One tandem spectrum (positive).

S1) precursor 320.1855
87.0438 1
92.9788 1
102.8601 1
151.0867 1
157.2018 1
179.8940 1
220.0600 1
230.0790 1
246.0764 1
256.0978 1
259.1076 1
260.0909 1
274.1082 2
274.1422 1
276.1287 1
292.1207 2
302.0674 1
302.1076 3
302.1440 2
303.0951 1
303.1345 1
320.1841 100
Tentative composition C18H26NO4+. Another ion of the same compound would help confirm this. RT = 1.5 min

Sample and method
Source given for the study: environmental samples
Acquired on: LTQ Orbitrap Elite
Sample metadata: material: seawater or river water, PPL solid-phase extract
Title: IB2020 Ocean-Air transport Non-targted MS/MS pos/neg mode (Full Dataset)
